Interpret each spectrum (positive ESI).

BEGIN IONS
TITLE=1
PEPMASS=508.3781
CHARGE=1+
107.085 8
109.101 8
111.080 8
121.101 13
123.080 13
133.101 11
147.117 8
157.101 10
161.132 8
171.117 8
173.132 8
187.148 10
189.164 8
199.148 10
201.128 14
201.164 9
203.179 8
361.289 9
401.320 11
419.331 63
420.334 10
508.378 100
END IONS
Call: Best ion formula, uncertain: C33H50NO3+. RT 7.8 min.
Peaks: 508.378 C33H50NO3+ (precursor) | 419.331 C30H43O+ loss of C3H7NO2 | 401.320 C30H41+ | 361.289 C27H37+ | 203.179 C15H23+ | 201.164 C15H21+ | 201.128 C14H17O+ | 199.148 C15H19+ | 189.164 C14H21+ | 187.148 C14H19+ | 173.132 C13H17+ | 171.117 C13H15+ | 161.132 C12H17+ | 157.101 C12H13+ | 147.117 C11H15+ | 133.101 C10H13+ | 121.101 C9H13+ | 111.080 C7H11O+ | 109.101 C8H13+ | 107.085 C8H11+

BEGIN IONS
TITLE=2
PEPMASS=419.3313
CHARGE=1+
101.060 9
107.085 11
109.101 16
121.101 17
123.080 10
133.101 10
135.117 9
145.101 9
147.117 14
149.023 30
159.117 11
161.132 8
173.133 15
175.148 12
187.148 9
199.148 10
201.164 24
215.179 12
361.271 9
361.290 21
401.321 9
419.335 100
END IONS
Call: Precursor loses H2O to 401.321. Small ions: 173.133 C13H17+, 161.132 C12H17+, 159.117 C12H15+, 147.117 C11H15+, 145.101 C11H13+, 135.117 C10H15+, 133.101 C10H13+, 121.101 C9H13+, 109.101 C8H13+, 107.085 C8H11+. RT 7.8 min.

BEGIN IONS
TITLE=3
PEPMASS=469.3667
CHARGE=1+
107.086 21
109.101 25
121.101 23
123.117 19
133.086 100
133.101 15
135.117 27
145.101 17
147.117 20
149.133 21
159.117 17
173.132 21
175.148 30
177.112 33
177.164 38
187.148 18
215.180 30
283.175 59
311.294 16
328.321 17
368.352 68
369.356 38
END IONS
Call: Likely formula C31H48O3 ([M+H]+, ion C31H49O3+). RT 7.8 min.
Peaks: 311.294 C20H39O2+ | 215.180 C16H23+ | 187.148 C14H19+ | 177.164 C13H21+ | 175.148 C13H19+ | 173.132 C13H17+ | 159.117 C12H15+ | 149.133 C11H17+ | 147.117 C11H15+ | 145.101 C11H13+ | 135.117 C10H15+ | 133.101 C10H13+ | 123.117 C9H15+ | 121.101 C9H13+ | 109.101 C8H13+ | 107.086 C8H11+
Possible structures for C31H48O3 [M+H]+ (probability): methyl betulonate, C=C(C)C1CCC2(C(=O)OC)CCC3(C)C(CCC4C5(C)CCC(=O)C(C)(C)C5CCC43C)C12, p=15% | Abieslactone, COC1CCC2(C)C3CCC4(C)C(C(C)CC5C=C(C)C(=O)O5)CCC4(C)C3=CCC2C1(C)C, p=5% | none of these, p=80%

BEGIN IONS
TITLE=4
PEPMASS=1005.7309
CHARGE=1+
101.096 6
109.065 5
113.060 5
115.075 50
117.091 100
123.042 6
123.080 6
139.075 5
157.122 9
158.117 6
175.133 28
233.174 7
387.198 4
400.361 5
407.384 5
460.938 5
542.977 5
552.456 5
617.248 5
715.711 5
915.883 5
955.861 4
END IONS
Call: Likely formula C51H104O18 ([M+H]+, ion C51H105O18+). RT 7.9 min.
Peaks: 233.174 C12H25O4+ | 175.133 C9H19O3+ | 157.122 C9H17O2+ | 139.075 C8H11O2+ | 117.091 C6H13O2+ | 115.075 C6H11O2+ | 113.060 C6H9O2+ | 109.065 C7H9O+ | 101.096 C6H13O+
Possible structures for C51H104O18 [M+H]+ (probability): CC(O)COC(C)COC(C)COC(C)COC(C)COC(C)COC(C)COC(C)COC(C)COC(C)COC(C)COC(C)COC(C)COC(C)COC(C)COC(C)COC(C)CO, p=46% | none of these, p=54%

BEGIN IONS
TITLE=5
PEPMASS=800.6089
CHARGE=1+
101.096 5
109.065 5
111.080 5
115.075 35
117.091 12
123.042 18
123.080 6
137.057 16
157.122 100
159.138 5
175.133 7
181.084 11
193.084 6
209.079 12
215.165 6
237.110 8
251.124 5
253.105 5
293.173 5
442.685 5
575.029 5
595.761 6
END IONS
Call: Small ions: 157.122 C9H17O2+, 115.075 C6H11O2+. RT 7.9 min.

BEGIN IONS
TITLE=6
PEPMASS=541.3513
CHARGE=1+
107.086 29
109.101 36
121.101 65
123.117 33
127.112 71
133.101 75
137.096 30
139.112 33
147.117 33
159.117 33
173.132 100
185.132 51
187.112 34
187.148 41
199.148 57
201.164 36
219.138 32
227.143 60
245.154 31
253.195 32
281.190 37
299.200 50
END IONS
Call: Likely formula C33H48O6 ([M+H]+, ion C33H49O6+). RT 7.6 min.
Peaks: 299.200 C20H27O2+ | 281.190 C20H25O+ | 253.195 C19H25+ | 245.154 C16H21O2+ | 227.143 C16H19O+ | 219.138 C14H19O2+ | 201.164 C15H21+ | 199.148 C15H19+ | 187.148 C14H19+ | 187.112 C13H15O+ | 185.132 C14H17+ | 173.132 C13H17+ | 159.117 C12H15+ | 147.117 C11H15+ | 139.112 C9H15O+ | 137.096 C9H13O+ | 133.101 C10H13+ | 127.112 C8H15O+ | 123.117 C9H15+ | 121.101 C9H13+ | 109.101 C8H13+ | 107.086 C8H11+
Possible structures for C33H48O6 [M+H]+ (probability): Leptomycin, CCC(C=CC1OC(=O)C=CC1C)=CC(C)CC=CC(C)=CC(C)C(=O)C(C)C(O)C(C)CC(C)=CC(=O)O, p=24% | none of these, p=76%

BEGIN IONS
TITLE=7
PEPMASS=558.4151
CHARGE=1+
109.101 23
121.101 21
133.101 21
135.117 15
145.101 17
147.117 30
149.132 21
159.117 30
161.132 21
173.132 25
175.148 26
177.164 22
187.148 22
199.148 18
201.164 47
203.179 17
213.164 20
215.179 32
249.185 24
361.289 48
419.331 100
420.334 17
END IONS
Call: Small ions: 173.132 C13H17+, 161.132 C12H17+, 159.117 C12H15+, 149.132 C11H17+, 147.117 C11H15+, 145.101 C11H13+, 135.117 C10H15+, 133.101 C10H13+, 121.101 C9H13+, 109.101 C8H13+. RT 7.8 min.

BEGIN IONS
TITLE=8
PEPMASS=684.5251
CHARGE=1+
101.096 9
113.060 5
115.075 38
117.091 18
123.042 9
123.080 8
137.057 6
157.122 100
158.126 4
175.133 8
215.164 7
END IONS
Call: Small ions: 157.122 C9H17O2+, 117.091 C6H13O2+, 115.075 C6H11O2+. RT 7.5 min.

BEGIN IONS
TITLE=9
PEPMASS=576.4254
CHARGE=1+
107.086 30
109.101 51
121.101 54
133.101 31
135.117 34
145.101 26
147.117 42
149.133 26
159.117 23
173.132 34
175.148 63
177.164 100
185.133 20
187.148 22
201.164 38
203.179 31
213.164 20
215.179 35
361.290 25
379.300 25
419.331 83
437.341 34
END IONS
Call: Best ion formula, uncertain: C34H58NO6+. RT 7.8 min.
Peaks: 215.179 C16H23+ | 213.164 C16H21+ | 203.179 C15H23+ | 201.164 C15H21+ | 187.148 C14H19+ | 185.133 C14H17+ | 177.164 C13H21+ | 175.148 C13H19+ | 173.132 C13H17+ | 159.117 C12H15+ | 149.133 C11H17+ | 147.117 C11H15+ | 145.101 C11H13+ | 135.117 C10H15+ | 133.101 C10H13+ | 121.101 C9H13+ | 109.101 C8H13+ | 107.086 C8H11+

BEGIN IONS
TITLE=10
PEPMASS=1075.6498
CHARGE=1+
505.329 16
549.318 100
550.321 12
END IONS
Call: The ion is C64H92NaO12+. This ion alone may not settle the call. Some main peaks are unassigned, so the spectrum may be mixed. RT 7.5 min.

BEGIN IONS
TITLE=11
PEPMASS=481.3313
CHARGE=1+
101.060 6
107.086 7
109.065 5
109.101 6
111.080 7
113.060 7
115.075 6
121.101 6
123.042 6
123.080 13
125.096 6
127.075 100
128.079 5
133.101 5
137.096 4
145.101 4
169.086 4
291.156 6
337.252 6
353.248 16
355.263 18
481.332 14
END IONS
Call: Candidate ion formulas, none certain: C31H45O4+ 0.69. The first would be C31H44O4 as [M+H]+. Assuming C31H45O4+: fragment formulas: 355.263 C24H35O2+, 353.248 C24H33O2+, 337.252 C24H33O+, 169.086 C9H13O3+, 145.101 C11H13+, 137.096 C9H13O+, 133.101 C10H13+, 127.075 C7H11O2+, 125.096 C8H13O+, 121.101 C9H13+, 115.075 C6H11O2+, 113.060 C6H9O2+, 111.080 C7H11O+, 109.101 C8H13+, 109.065 C7H9O+, 107.086 C8H11+, 101.060 C5H9O2+. RT 7.3 min.

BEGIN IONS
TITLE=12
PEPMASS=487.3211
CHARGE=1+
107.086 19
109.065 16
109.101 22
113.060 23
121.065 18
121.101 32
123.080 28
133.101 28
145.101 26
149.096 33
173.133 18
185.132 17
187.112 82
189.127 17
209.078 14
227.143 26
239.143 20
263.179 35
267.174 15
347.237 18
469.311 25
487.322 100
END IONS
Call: Best ion formula, uncertain: C33H43O3+. This ion alone may not settle the call. RT 7.6 min.
Peaks: 487.322 C33H43O3+ (precursor) | 469.311 C33H41O2+ loss of H2O | 347.237 C25H31O+ | 267.174 C19H23O+ | 263.179 C20H23+ | 239.143 C17H19O+ | 227.143 C16H19O+ | 189.127 C13H17O+ | 187.112 C13H15O+ | 185.132 C14H17+ | 173.133 C13H17+ | 149.096 C10H13O+ | 145.101 C11H13+ | 133.101 C10H13+ | 121.101 C9H13+ | 121.065 C8H9O+ | 113.060 C6H9O2+ | 109.101 C8H13+ | 109.065 C7H9O+ | 107.086 C8H11+

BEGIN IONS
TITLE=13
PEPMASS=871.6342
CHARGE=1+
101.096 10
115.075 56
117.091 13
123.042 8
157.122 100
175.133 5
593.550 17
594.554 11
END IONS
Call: Small ions: 117.091 C6H13O2+, 101.096 C6H13O+. RT 8.2 min.

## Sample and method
Organism or sample type: Streptomyces sp.
Acquired on: Q Exactive
Time: 14 days
Material: culture extract
Method: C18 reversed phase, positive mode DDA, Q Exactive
Medium: ISP-2 agar
Extract: methanol
Title: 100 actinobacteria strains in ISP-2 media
